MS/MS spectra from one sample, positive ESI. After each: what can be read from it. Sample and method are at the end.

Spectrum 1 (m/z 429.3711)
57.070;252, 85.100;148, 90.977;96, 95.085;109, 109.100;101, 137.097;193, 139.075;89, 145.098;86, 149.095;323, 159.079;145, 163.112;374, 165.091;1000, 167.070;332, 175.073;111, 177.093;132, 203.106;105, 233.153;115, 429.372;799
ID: Best ion formula, uncertain: C29H49O2+. RT = 15.5 min.
Candidates, with the chance of each: C=C(C)CCCC(C)CCCC(C)CCCC1(C)CCc2c(C)c(O)c(C)c(C)c2O1 as [M+H]+ (0.19); Tocopherylquinone, CC1=C(C)C(=O)C(CCC(C)(O)CCCC(C)CCCC(C)CCCC(C)C)=C(C)C1=O as [M+H-H2O]+ (0.17); something else (0.64)
Assigned peaks: 57.070 C4H9+; 85.100 C6H13+; 95.085 C7H11+; 137.097 C9H13O+; 139.075 C8H11O2+; 149.095 C10H13O+; 159.079 C11H11O+; 163.112 C11H15O+; 165.091 C10H13O2+; 203.106 C13H15O2+; 233.153 C15H21O2+; 429.372 C29H49O2+ (precursor)

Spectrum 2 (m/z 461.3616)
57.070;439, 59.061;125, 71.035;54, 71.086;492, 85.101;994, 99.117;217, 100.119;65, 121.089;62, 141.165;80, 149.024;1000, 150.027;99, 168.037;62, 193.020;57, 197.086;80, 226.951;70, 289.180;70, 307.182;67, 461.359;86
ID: Ion formula C29H49O4+; adduct and structure open. A better scan would help confirm this. RT = 15.8 min.
Assigned peaks: 57.070 C4H9+; 71.086 C5H11+; 85.101 C6H13+; 99.117 C7H15+; 289.180 C18H25O3+; 461.359 C29H49O4+ (precursor)

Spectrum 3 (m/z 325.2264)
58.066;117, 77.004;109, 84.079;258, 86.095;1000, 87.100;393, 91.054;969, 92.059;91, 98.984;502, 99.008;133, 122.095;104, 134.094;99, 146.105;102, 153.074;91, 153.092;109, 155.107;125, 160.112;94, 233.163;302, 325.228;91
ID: [M]+ of C21H29N2O, probably Denatonium, CC[N+](CC)(CC(=O)Nc1c(C)cccc1C)Cc1ccccc1. RT = 15.7 min.
Candidates for C21H29N2O [M]+, with the chance of each: Denatonium, CC[N+](CC)(CC(=O)Nc1c(C)cccc1C)Cc1ccccc1 (0.86); something else (0.14)
Assigned peaks: 58.066 C3H8N+; 84.079 C5H10N+; 86.095 C5H12N+; 91.054 C7H7+ benzyl/tropylium; 160.112 C11H14N+; 233.163 C14H21N2O+; 325.228 C21H29N2O+ (precursor)

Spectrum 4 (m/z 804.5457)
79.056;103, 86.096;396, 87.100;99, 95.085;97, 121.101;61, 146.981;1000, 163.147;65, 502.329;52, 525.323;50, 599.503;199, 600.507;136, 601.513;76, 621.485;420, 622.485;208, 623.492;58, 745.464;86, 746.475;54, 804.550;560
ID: A weak lead: PC 36:4, C44H80NO8P, [M+Na]+. RT = 15.8 min.
Assigned peaks: 86.096 C5H12N+; 95.085 C7H11+; 121.101 C9H13+; 146.981 C2H5NaO4P+; 163.147 C12H19+; 746.475 C40H70NNaO8P+; 804.550 C44H80NNaO8P+ (precursor)

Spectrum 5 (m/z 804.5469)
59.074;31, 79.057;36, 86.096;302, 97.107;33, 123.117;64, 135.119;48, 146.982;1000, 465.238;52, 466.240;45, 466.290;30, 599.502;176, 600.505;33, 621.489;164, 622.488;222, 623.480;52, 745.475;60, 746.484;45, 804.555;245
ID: C44H80NNaO8P+; most likely C44H80NO8P as [M+Na]+. No structure assigned. RT = 15.8 min.
Assigned peaks: 86.096 C5H12N+; 123.117 C9H15+; 146.982 C2H5NaO4P+; 621.489 C41H65O4+; 622.488 C35H70NNaO4P+; 745.475 C41H71NaO8P+; 804.555 C44H80NNaO8P+ (precursor)

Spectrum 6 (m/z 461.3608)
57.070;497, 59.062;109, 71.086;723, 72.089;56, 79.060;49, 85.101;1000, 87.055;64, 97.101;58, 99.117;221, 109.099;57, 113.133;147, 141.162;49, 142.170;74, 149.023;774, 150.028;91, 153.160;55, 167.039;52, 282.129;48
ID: [M+H]+ of C29H48O4; a weak lead is CC(C)CCCCCCCCOC(=O)c1ccccc1C(=O)OCCCCCCCC(C)C or something close to it. Class: Benzene and substituted derivatives. RT = 15.8 min.
Candidates for C29H48O4 [M+H]+, with the chance of each: CC(C)CCCCCCCCOC(=O)c1ccccc1C(=O)OCCCCCCCC(C)C (0.16); 1-O-decyl 2-O-undecyl benzene-1,2-dicarboxylate, CCCCCCCCCCCOC(=O)c1ccccc1C(=O)OCCCCCCCCCC (0.08); CC(C)CCCCCCCCCCOC(=O)c1ccccc1C(=O)OCCCCCC(C)C (0.05); 1-O-decyl 2-O-(9-methyldecyl) benzene-1,2-dicarboxylate, CCCCCCCCCCOC(=O)c1ccccc1C(=O)OCCCCCCCCC(C)C (0.04); 2-O-(8-methylnonyl) 1-O-undecyl benzene-1,2-dicarboxylate, CCCCCCCCCCCOC(=O)c1ccccc1C(=O)OCCCCCCCC(C)C (0.03); something else (0.64)
Assigned peaks: 57.070 C4H9+; 71.086 C5H11+; 85.101 C6H13+; 97.101 C7H13+; 99.117 C7H15+; 113.133 C8H17+; 141.162 C10H21+; 149.023 C8H5O3+

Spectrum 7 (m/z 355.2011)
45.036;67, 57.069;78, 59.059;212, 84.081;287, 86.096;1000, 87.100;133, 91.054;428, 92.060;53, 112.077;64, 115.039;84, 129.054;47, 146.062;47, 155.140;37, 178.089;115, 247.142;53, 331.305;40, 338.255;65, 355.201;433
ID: Ion formula C21H27N2O3+; adduct and structure open. A better scan would help confirm this. RT = 15.6 min.
Assigned peaks: 57.069 C4H9+; 59.059 C2H7N2+; 84.081 C5H10N+; 86.096 C5H12N+; 91.054 C7H7+; 112.077 C6H10NO+; 115.039 C5H7O3+; 129.054 C6H9O3+; 247.142 C14H19N2O2+; 355.201 C21H27N2O3+ (precursor)

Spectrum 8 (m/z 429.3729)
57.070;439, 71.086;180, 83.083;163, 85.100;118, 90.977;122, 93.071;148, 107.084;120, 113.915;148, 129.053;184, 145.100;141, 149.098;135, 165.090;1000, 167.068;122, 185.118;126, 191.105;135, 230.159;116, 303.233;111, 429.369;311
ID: Best ion formula, uncertain: C29H49O2+. RT = 15.6 min.
Assigned peaks: 57.070 C4H9+; 71.086 C5H11+; 85.100 C6H13+; 93.071 C7H9+; 107.084 C8H11+; 145.100 C11H13+; 165.090 C10H13O2+; 191.105 C12H15O2+; 303.233 C20H31O2+; 429.369 C29H49O2+ (precursor)

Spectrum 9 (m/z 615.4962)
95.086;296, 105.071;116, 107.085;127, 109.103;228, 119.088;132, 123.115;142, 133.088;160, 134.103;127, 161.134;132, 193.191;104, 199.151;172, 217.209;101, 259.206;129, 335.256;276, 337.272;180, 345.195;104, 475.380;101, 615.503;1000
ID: By mass alone: 107.085 C8H11+, 105.071 C8H9+, 95.086 C7H11+. RT = 15.6 min

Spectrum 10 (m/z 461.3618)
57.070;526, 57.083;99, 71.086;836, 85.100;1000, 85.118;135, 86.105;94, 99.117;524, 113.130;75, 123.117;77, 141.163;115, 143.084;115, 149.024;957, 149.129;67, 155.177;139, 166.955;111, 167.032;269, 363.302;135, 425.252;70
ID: [M+H]+ of C29H48O4; a weak lead is CC(C)CCCCCCCCOC(=O)c1ccccc1C(=O)OCCCCCCCC(C)C or something close to it. Class: Benzene and substituted derivatives. RT = 15.7 min.
Candidates for C29H48O4 [M+H]+, with the chance of each: CC(C)CCCCCCCCOC(=O)c1ccccc1C(=O)OCCCCCCCC(C)C (0.16); 1-O-decyl 2-O-undecyl benzene-1,2-dicarboxylate, CCCCCCCCCCCOC(=O)c1ccccc1C(=O)OCCCCCCCCCC (0.08); CC(C)CCCCCCCCCCOC(=O)c1ccccc1C(=O)OCCCCCC(C)C (0.05); 1-O-decyl 2-O-(9-methyldecyl) benzene-1,2-dicarboxylate, CCCCCCCCCCOC(=O)c1ccccc1C(=O)OCCCCCCCCC(C)C (0.04); 2-O-(8-methylnonyl) 1-O-undecyl benzene-1,2-dicarboxylate, CCCCCCCCCCCOC(=O)c1ccccc1C(=O)OCCCCCCCC(C)C (0.03); something else (0.64)
Assigned peaks: 57.070 C4H9+; 71.086 C5H11+; 85.100 C6H13+; 99.117 C7H15+; 123.117 C9H15+; 141.163 C10H21+; 143.084 C11H11+; 149.024 C8H5O3+; 363.302 C27H39+

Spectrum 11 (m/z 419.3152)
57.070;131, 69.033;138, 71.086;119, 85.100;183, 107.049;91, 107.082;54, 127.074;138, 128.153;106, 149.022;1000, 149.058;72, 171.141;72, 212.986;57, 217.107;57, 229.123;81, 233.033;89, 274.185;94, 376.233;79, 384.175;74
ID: C26H43O4+; most likely C26H42O4 as [M+H]+. No structure assigned. RT = 15.6 min.
Assigned peaks: 57.070 C4H9+; 69.033 C4H5O+; 71.086 C5H11+; 85.100 C6H13+; 107.049 C7H7O+; 149.022 C8H5O3+; 149.058 C9H9O2+; 229.123 C15H17O2+

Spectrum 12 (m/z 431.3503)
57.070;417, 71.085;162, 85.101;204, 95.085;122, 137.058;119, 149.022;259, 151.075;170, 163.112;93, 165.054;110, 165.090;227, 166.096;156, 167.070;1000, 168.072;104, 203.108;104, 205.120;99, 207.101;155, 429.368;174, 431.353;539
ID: Best ion formula, uncertain: C28H47O3+. RT = 15.5 min.
Candidates for C28H46O3 [M+H]+, with the chance of each: CC(=CCC1=C(O)C(C)=C(C)C(=O)C1=O)CCCC(C)CCCC(C)CCCC(C)C (0.09); CC1=C(C)C2=C(CCC(C)(CCCC(C)CCCC(C)CCCC(C)C)O2)C(=O)C1=O (0.07); COC1=C(CC=C(C)CCCC(C)CCCC(C)CCCC(C)C)C(=O)C(C)=CC1=O (0.04); Cc1c(O)cc2c(c1C)OC(C)(CCCC(C)CCCC(C)CCCC(C)C)CC2=O (0.03); something else (0.77)
Assigned peaks: 57.070 C4H9+; 71.085 C5H11+; 85.101 C6H13+; 95.085 C7H11+; 137.058 C8H9O2+; 149.022 C8H5O3+; 151.075 C9H11O2+; 163.112 C11H15O+; 165.054 C9H9O3+; 165.090 C10H13O2+; 167.070 C9H11O3+; 207.101 C12H15O3+; 431.353 C28H47O3+ (precursor)

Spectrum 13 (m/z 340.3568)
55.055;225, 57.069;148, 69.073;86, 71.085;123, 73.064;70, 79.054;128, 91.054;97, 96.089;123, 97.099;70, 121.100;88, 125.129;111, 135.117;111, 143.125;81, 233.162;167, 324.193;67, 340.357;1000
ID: Best ion formula, uncertain: C22H46NO+. A better scan would help confirm this. RT = 15.4 min

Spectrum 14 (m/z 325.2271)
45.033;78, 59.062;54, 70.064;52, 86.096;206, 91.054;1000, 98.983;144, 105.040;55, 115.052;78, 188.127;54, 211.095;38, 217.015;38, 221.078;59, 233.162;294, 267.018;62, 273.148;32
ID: [M]+ of C21H29N2O, probably Denatonium, CC[N+](CC)(CC(=O)Nc1c(C)cccc1C)Cc1ccccc1. A better scan would help confirm this. RT = 15.5 min.
Candidates for C21H29N2O [M]+, with the chance of each: Denatonium, CC[N+](CC)(CC(=O)Nc1c(C)cccc1C)Cc1ccccc1 (0.77); something else (0.23)
Assigned peaks: 45.033 C2H5O+; 70.064 C4H8N+; 86.096 C5H12N+; 91.054 C7H7+ benzyl/tropylium; 233.162 C14H21N2O+

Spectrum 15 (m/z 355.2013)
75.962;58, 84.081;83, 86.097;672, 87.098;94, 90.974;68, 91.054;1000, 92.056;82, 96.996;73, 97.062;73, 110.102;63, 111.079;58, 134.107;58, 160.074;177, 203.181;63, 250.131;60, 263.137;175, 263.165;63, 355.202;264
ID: Best ion formula, uncertain: C21H27N2O3+. A better scan would help confirm this. RT = 15.8 min.
Assigned peaks: 84.081 C5H10N+; 86.097 C5H12N+; 91.054 C7H7+; 263.137 C14H19N2O3+; 263.165 C16H23O3+; 355.202 C21H27N2O3+ (precursor)

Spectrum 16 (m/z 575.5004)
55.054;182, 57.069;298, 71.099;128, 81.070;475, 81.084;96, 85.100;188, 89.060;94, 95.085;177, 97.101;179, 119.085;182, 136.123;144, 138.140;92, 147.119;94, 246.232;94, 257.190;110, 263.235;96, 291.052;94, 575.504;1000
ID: Ion formula C37H67O4+; adduct and structure open. A better scan would help confirm this. RT = 15.6 min.
Assigned peaks: 55.054 C4H7+; 57.069 C4H9+; 81.070 C6H9+; 85.100 C6H13+; 95.085 C7H11+; 97.101 C7H13+; 119.085 C9H11+; 246.232 C18H30+•; 257.190 C18H25O+; 263.235 C18H31O+; 575.504 C37H67O4+ (precursor)

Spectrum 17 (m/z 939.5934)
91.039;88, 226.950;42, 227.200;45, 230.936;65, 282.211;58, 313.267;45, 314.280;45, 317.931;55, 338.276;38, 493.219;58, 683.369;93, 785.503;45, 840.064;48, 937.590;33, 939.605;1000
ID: Probably PI 42:6, C51H87O13P, as [M+H]+. RT = 15.6 min.
Assigned peaks: 91.039 C3H7O3+; 227.200 C14H27O2+; 683.369 C32H60O13P+

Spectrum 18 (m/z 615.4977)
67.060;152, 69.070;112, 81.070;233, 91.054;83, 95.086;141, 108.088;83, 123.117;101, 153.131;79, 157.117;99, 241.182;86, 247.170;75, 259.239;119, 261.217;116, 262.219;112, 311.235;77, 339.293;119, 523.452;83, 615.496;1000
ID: Best ion formula, uncertain: C39H67O5+. RT = 15.7 min

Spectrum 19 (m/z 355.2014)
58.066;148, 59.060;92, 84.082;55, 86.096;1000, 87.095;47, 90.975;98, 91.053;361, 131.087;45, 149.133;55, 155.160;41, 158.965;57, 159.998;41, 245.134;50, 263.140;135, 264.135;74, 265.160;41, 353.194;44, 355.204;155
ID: Best ion formula, uncertain: C21H27N2O3+. A better scan would help confirm this. RT = 15.6 min.
Assigned peaks: 58.066 C3H8N+; 59.060 C2H7N2+; 84.082 C5H10N+; 86.096 C5H12N+; 91.053 C7H7+; 149.133 C11H17+; 245.134 C19H17+; 263.140 C14H19N2O3+; 355.204 C21H27N2O3+ (precursor)

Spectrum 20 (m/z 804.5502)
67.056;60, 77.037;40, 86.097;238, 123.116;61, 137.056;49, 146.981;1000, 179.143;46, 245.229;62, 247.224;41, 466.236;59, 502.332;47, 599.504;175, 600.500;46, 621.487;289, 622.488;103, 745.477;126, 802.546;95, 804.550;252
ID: A weak lead: PC 36:4, C44H80NO8P, [M+Na]+. RT = 15.8 min.
Assigned peaks: 86.097 C5H12N+; 123.116 C9H15+; 137.056 C6H10NaO2+; 146.981 C2H5NaO4P+; 179.143 C12H19O+; 247.224 C14H31O3+; 466.236 C24H37NO6P+; 599.504 C39H67O4+; 600.500 C38H66NO4+; 745.477 C41H71NaO8P+

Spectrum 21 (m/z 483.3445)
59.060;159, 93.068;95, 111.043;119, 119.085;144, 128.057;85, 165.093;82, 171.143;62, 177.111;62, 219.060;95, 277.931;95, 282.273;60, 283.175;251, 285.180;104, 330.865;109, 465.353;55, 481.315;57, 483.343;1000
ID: Ion formula C29H48NaO4+; adduct and structure open. This ion alone may not settle the call. RT = 15.8 min

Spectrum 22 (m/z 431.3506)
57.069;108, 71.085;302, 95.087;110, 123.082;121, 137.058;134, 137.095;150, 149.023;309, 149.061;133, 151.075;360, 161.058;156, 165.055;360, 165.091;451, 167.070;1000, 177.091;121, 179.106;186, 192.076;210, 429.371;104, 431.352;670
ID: Best ion formula, uncertain: C28H47O3+. RT = 15.5 min.
Assigned peaks: 57.069 C4H9+; 71.085 C5H11+; 137.095 C9H13O+; 149.023 C8H5O3+; 149.061 C9H9O2+; 151.075 C9H11O2+; 165.055 C9H9O3+; 165.091 C10H13O2+; 167.070 C9H11O3+; 177.091 C11H13O2+; 179.106 C11H15O2+; 192.076 C11H12O3+•; 431.352 C28H47O3+ (precursor)

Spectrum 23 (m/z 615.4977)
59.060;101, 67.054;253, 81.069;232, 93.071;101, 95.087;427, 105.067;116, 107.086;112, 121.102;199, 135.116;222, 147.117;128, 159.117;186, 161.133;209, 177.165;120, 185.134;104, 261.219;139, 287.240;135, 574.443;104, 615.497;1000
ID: Best ion formula, uncertain: C39H67O5+. RT = 15.7 min.
Assigned peaks: 67.054 C5H7+; 81.069 C6H9+; 107.086 C8H11+; 121.102 C9H13+; 135.116 C10H15+; 147.117 C11H15+; 159.117 C12H15+; 161.133 C12H17+; 261.219 C18H29O+; 615.497 C39H67O5+ (precursor)

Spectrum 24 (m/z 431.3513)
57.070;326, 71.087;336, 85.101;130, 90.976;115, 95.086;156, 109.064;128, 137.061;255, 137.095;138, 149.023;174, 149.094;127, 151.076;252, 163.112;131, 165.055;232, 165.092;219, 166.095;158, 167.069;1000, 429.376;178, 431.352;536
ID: Best ion formula, uncertain: C28H47O3+. RT = 15.5 min.
Candidates for C28H46O3 [M+H]+, with the chance of each: CC(=CCC1=C(O)C(C)=C(C)C(=O)C1=O)CCCC(C)CCCC(C)CCCC(C)C (0.09); CC1=C(C)C2=C(CCC(C)(CCCC(C)CCCC(C)CCCC(C)C)O2)C(=O)C1=O (0.07); COC1=C(CC=C(C)CCCC(C)CCCC(C)CCCC(C)C)C(=O)C(C)=CC1=O (0.04); Cc1c(O)cc2c(c1C)OC(C)(CCCC(C)CCCC(C)CCCC(C)C)CC2=O (0.03); something else (0.77)
Assigned peaks: 57.070 C4H9+; 85.101 C6H13+; 95.086 C7H11+; 109.064 C7H9O+; 137.095 C9H13O+; 149.023 C8H5O3+; 151.076 C9H11O2+; 163.112 C11H15O+; 165.055 C9H9O3+; 165.092 C10H13O2+; 167.069 C9H11O3+; 431.352 C28H47O3+ (precursor)

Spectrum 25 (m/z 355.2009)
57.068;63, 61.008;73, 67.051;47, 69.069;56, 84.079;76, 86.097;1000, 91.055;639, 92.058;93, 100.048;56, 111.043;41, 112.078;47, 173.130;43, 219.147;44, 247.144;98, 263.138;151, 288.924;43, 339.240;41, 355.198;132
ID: Ion formula C21H27N2O3+; adduct and structure open. A better scan would help confirm this. RT = 15.6 min.
Assigned peaks: 69.069 C5H9+; 84.079 C5H10N+; 86.097 C5H12N+; 111.043 C6H7O2+; 219.147 C13H19N2O+; 247.144 C14H19N2O2+; 263.138 C14H19N2O3+; 355.198 C21H27N2O3+ (precursor)

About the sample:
Organism: Nepenthes x ventrata
MS platform: Bruker Daltonics maXis series
Preparation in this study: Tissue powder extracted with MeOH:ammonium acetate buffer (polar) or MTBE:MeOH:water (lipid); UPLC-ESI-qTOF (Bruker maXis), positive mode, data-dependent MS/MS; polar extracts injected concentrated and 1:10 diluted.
Study design: Leaf blades and pitcher tissue of the carnivorous hybrid Nepenthes x ventrata were compared by untargeted LC-MS metabolomics. Pitchers were either fed Drosophila melanogaster for 72 h or left unfed, and polar and non-polar extracts were analysed.
Extract: non-polar (MTBE)
Time: 72 h
Material: pitcher tissue
Method: diluted 1:10 injection, positive mode
Treatment: untreated (no prey)
Dataset: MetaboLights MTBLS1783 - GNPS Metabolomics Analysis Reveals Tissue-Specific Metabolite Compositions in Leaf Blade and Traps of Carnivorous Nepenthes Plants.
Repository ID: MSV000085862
